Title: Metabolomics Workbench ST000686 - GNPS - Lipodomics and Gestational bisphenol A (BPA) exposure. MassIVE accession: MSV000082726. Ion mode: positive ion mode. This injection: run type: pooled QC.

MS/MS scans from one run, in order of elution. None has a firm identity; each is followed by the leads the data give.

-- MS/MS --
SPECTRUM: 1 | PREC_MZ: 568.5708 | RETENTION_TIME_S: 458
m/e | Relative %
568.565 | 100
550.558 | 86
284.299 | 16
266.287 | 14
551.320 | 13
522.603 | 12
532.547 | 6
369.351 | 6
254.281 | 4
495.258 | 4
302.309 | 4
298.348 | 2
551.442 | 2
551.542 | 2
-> Precursor loses H2O to 550.558. Tentative formulas, best first: C36H74NO3+, score 0.81. The first would be C36H73NO3 as [M+H]+. Under C36H74NO3+: assigned ions: 550.558 C36H72NO2+, 532.547 C36H70NO+. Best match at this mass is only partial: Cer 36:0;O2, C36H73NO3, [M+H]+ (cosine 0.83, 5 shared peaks).

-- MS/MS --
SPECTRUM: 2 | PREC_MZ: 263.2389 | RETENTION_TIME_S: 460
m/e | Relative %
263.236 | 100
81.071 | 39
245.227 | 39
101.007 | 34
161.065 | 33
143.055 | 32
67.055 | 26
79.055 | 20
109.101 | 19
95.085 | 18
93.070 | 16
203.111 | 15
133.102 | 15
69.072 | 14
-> Precursor loses H2O to 245.227. Fragments with one fitting formula: 109.101 C8H13+, 93.070 C7H9+, 79.055 C6H7+, 67.055 C5H7+.

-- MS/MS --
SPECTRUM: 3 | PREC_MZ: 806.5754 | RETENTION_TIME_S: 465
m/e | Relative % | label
806.572 | 100 | C46H81NO8P+ precursor
184.073 | 16 | C5H15NO4P+
747.498 | 9 | C43H72O8P+
747.608 | 7 | 
623.499 | 7 | 
623.615 | 4 | C44H79O+
601.520 | 2 | C39H69O4+
386.277 | 1 | 
665.593 | 1 | 
146.982 | 1 | 
623.549 | 1 | C39H76O3P+
421.328 | 1 | C26H45O4+
387.280 | 1 | 
124.999 | 1 | C2H6O4P+
-> Likely formula C46H80NO8P ([M+H]+, ion C46H81NO8P+). Class: Glycerophospholipids. (p = 0.88)

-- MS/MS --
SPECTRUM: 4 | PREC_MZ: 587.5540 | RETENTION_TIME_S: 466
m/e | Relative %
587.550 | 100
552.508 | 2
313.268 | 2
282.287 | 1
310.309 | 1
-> Composition C36H72N2NaO2+; not identified further. This ion alone may not settle the call.

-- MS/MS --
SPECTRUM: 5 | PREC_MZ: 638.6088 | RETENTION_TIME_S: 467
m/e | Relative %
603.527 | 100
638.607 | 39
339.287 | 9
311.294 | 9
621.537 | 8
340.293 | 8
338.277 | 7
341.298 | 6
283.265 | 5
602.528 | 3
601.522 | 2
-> Ion formula probably C40H80NO4+. A better scan would help confirm this. Some main peaks are unassigned, so the spectrum may be mixed.

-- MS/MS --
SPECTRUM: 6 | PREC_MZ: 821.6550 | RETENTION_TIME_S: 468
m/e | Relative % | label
821.653 | 100 | C46H91N2NaO6P+ precursor
762.580 | 24 | C43H82NNaO6P+
638.586 | 13 | 
-> Likely formula C46H91N2O6P ([M+Na]+, ion C46H91N2NaO6P+). Class: Sphingolipids. (p = 0.98)

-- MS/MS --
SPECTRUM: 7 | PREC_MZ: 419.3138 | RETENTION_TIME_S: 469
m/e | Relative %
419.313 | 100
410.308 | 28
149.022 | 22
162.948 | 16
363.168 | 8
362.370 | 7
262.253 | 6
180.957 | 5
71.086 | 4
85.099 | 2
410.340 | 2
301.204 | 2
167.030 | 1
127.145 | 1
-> Ion formula probably C26H43O4+. A better scan would help confirm this.

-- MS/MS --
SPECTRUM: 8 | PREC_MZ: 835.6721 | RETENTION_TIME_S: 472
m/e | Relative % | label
835.669 | 100 | C47H93N2NaO6P+ precursor
776.595 | 28 | C44H84NNaO6P+
652.602 | 15 | 
832.974 | 1 | 
-> Likely the lipid SM 42:2;O2 (C47H93N2O6P, [M+Na]+). (p = 0.78)

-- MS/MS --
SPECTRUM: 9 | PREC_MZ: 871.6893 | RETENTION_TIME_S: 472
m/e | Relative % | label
871.687 | 100 | C49H96N2O8P+ precursor
652.602 | 23 | 
813.689 | 20 | 
776.596 | 17 | C46H83NO6P+
812.569 | 11 | 
835.676 | 8 | 
184.072 | 7 | C5H15NO4P+
800.616 | 6 | C45H87NO8P+
86.096 | 4 | C5H12N+
688.577 | 3 | 
811.654 | 3 | C48H92O7P+
198.088 | 2 | C6H17NO4P+
800.649 | 1 | C46H91NO7P+
812.626 | 1 | 
-> Likely formula C49H92NO8P ([M+NH4]+, ion C49H96N2O8P+). A better scan would help confirm this. (p = 0.74)

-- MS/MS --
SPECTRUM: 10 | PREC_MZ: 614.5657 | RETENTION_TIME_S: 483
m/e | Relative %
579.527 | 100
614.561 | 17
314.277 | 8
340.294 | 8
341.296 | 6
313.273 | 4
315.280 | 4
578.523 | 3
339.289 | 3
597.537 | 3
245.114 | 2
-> Composition C37H74NO5+; not identified further. Class: Glycerolipids. The selected precursor is its M+2 isotope peak. (p = 0.98)

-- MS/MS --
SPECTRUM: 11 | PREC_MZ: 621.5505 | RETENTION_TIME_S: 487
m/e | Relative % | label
621.547 | 100 | C39H73O5+ precursor
603.536 | 53 | C39H71O4+
603.592 | 42 | 
339.291 | 32 | C21H39O3+
262.253 | 11 | 
263.258 | 10 | 
265.253 | 7 | C18H33O+
585.582 | 5 | 
529.496 | 4 | C36H65O2+
247.244 | 2 | C18H31+
281.265 | 2 | 
337.277 | 2 | 
341.305 | 2 | 
163.152 | 2 | 
-> Ion formula probably C39H73O5+.

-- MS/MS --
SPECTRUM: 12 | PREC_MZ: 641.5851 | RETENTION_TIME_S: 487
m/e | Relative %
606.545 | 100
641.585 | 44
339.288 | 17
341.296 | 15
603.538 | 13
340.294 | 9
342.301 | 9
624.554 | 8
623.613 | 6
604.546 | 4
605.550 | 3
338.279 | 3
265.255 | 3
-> Precursor loses H2O + NH3 to 606.545. Tentative formulas, best first: C38H77N2O5+, score 0.27.

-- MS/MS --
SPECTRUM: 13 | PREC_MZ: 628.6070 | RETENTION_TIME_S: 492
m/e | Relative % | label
628.605 | 100 | C42H78NO2+ precursor
262.253 | 26 | C18H32N+
411.349 | 26 | 
264.269 | 22 | C18H34N+
439.379 | 15 | 
610.594 | 10 | C42H76NO+
280.263 | 5 | C18H34NO+
593.547 | 3 | 
383.314 | 3 | 
467.409 | 3 | 
282.280 | 3 | C18H36NO+
250.254 | 3 | C17H32N+
252.269 | 2 | C17H34N+
626.566 | 2 | 
-> Composition C42H78NO2+; not identified further. A better scan would help confirm this. (p = 0.96)

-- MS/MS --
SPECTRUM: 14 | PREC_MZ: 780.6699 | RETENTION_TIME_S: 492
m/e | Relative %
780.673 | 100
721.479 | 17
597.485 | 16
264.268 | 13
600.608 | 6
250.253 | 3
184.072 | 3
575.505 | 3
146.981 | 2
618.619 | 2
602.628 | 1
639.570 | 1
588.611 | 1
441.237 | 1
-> Ion formula probably C47H90NO7+.

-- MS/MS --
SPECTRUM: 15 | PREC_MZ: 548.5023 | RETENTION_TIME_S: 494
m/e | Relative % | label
548.505 | 100 | C35H66NO3+ precursor
419.350 | 89 | C27H47O3+
475.410 | 55 | C31H55O3+
149.063 | 25 | 
531.475 | 22 | C35H63O3+
167.069 | 18 | C9H11O3+
161.135 | 12 | 
107.055 | 10 | 
81.071 | 3 | 
71.086 | 3 | 
-> [M+NH4]+ of C35H62O3; probably Irganox 1076, CCCCCCCCCCCCCCCCCCOC(=O)CCc1cc(C(C)(C)C)c(O)c(C(C)(C)C)c1 or a near isomer. (p = 0.75).
Ranked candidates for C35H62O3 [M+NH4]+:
  Irganox 1076, CCCCCCCCCCCCCCCCCCOC(=O)CCc1cc(C(C)(C)C)c(O)c(C(C)(C)C)c1 (75%)
  octadecyl 3-(2,3-ditert-butyl-4-hydroxyphenyl)propanoate, CCCCCCCCCCCCCCCCCCOC(=O)CCc1ccc(O)c(C(C)(C)C)c1C(C)(C)C (3%)
  none of these (22%)

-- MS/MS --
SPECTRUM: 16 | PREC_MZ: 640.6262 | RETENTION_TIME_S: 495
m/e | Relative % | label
640.625 | 100 | C40H82NO4+ precursor
622.614 | 38 | C40H80NO3+
605.545 | 10 | 
604.602 | 6 | C40H78NO2+
282.277 | 5 | C18H36NO+
300.290 | 4 | C18H38NO2+
264.268 | 3 | C18H34N+
318.300 | 2 | C18H40NO3+
340.359 | 2 | C22H46NO+
265.248 | 2 | 
339.285 | 1 | 
290.268 | 1 | 
341.296 | 1 | 
272.257 | 1 | 
-> A weak lead: Cer 40:0;O3, C40H81NO4, [M+H]+. (p = 0.52)

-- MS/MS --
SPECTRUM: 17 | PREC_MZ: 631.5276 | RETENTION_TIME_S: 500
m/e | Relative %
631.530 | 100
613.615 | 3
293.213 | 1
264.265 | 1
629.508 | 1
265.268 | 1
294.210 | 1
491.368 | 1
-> Composition C38H72NaO5+; not identified further. This ion alone may not settle the call.

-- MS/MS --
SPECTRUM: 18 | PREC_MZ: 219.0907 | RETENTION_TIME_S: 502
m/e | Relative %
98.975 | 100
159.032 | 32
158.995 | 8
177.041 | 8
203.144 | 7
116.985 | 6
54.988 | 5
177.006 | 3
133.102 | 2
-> Reads as metal adduct ion. (p = 0.71)

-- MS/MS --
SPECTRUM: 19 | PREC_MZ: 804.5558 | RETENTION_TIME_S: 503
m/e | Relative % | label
804.555 | 100 | C46H79NO8P+ precursor
184.073 | 54 | C5H15NO4P+
621.489 | 15 | 
745.485 | 13 | C43H70O8P+
185.076 | 11 | 
186.078 | 5 | 
599.506 | 4 | C39H67O4+
414.267 | 2 | 
413.271 | 2 | 
505.391 | 2 | 
769.644 | 2 | 
787.648 | 2 | 
125.001 | 2 | 
786.691 | 1 | 
-> Likely the lipid PC 38:7 (C46H78NO8P, [M+H]+). A better scan would help confirm this. (p = 0.71)

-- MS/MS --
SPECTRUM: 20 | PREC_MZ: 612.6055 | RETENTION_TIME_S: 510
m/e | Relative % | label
612.609 | 100 | C42H78NO+ precursor
264.268 | 75 | C18H34N+
262.252 | 3 | 
577.520 | 2 | 
-> Ion formula probably C42H78NO+. This ion alone may not settle the call. (p = 0.75)

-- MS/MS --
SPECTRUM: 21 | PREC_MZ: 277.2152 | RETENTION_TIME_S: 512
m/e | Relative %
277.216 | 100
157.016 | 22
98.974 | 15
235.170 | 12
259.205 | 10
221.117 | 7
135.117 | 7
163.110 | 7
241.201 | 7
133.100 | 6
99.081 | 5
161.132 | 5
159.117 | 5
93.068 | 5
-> Ion formula probably C18H29O2+. A better scan would help confirm this.

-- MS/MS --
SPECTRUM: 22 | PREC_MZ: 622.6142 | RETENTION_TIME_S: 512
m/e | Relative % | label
604.604 | 100 | C40H78NO2+
236.237 | 30 | C16H30N+
622.615 | 22 | C40H80NO3+ precursor
264.268 | 22 | C18H34N+
586.593 | 10 | C40H76NO+
254.248 | 6 | C16H32NO+
282.280 | 4 | 
224.237 | 3 | 
250.254 | 2 | 
574.592 | 2 | 
-> A weak lead: Cer 40:1;O2, C40H79NO3, [M+H]+. (p = 0.56)

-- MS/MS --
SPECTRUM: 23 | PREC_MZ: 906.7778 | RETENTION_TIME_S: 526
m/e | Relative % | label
906.778 | 100 | C55H104NO8+ precursor
615.499 | 18 | 
871.741 | 14 | C55H99O7+
577.518 | 13 | C37H69O4+
589.483 | 11 | C37H65O5+
747.615 | 11 | C46H83O7+
491.374 | 5 | C30H51O5+
184.073 | 3 | 
888.761 | 2 | C55H102NO7+
853.735 | 2 | 
277.216 | 2 | C18H29O2+
788.674 | 1 | C49H90NO6+
491.411 | 1 | C31H55O4+
259.204 | 1 | 
-> Composition C55H104NO8+; not identified further. Class: Glycerolipids. (p = 0.99)

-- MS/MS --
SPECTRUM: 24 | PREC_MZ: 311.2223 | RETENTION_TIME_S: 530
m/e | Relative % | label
293.211 | 100 | C18H29O3+
177.125 | 7 | 
208.929 | 6 | 
185.122 | 6 | 
275.200 | 5 | C18H27O2+
121.063 | 4 | 
294.202 | 3 | 
311.218 | 3 | C18H31O4+ precursor
139.122 | 3 | 
223.979 | 2 | 
-> A weak lead: FA 18:3;O2, C18H30O4, [M+H]+. (p = 0.60)

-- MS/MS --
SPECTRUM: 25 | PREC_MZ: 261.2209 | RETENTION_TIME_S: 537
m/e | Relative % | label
261.222 | 100 | C18H29O+ precursor
98.976 | 31 | 
243.211 | 31 | C18H27+
163.148 | 17 | C12H19+
93.071 | 15 | C7H9+
121.101 | 12 | C9H13+
140.001 | 11 | 
159.033 | 10 | 
79.055 | 10 | C6H7+
159.114 | 10 | 
81.070 | 9 | C6H9+
131.086 | 9 | C10H11+
67.057 | 9 | 
91.054 | 8 | C7H7+
-> Composition C18H29O+; not identified further. (p = 1.00)

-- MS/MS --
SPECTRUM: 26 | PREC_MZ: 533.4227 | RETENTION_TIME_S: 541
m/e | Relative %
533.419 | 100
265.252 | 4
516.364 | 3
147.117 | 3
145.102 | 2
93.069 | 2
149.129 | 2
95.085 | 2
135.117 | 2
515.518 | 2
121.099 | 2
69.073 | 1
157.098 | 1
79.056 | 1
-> Fragments with one fitting formula: 147.117 C11H15+, 145.102 C11H13+, 135.117 C10H15+, 95.085 C7H11+.

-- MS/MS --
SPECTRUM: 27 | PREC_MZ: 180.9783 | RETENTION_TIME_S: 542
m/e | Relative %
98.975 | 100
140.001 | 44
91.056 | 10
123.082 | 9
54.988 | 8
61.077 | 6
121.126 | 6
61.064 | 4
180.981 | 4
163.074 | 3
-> Reads as inorganic or metal-containing ion. (p = 0.80)

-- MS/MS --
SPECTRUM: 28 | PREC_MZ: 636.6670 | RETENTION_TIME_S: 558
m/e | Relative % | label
636.667 | 100 | C42H86NO2+ precursor
618.657 | 29 | C42H84NO+
268.300 | 26 | C18H38N+
368.390 | 10 | C24H50NO+
286.311 | 5 | C18H40NO+
296.332 | 1 | C20H42N+
-> Tentatively N-[(2S,3R)-3-hydroxyoctadecan-2-yl]tetracosanamide, CCCCCCCCCCCCCCCCCCCCCCCC(=O)NC(C)C(O)CCCCCCCCCCCCCCC or a related isomer (C42H85NO2, [M+H]+). (p = 0.53).
Ranked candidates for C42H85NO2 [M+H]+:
  N-[(2S,3R)-3-hydroxyoctadecan-2-yl]tetracosanamide, CCCCCCCCCCCCCCCCCCCCCCCC(=O)NC(C)C(O)CCCCCCCCCCCCCCC (53%)
  N-(1-hydroxyoctadecan-2-yl)tetracosanamide, CCCCCCCCCCCCCCCCCCCCCCCC(=O)NC(CO)CCCCCCCCCCCCCCCC (5%)
  none of these (42%)

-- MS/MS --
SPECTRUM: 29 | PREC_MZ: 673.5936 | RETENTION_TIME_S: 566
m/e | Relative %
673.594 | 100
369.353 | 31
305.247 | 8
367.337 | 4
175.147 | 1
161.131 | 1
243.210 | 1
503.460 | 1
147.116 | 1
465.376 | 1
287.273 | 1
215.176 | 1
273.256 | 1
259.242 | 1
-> Tentative formulas, best first: C47H77O2+, score 0.66. The first would be C47H76O2 as [M+H]+. Under C47H77O2+: fragment formulas: 369.353 C27H45+, 367.337 C27H43+, 305.247 C20H33O2+, 175.147 C13H19+.
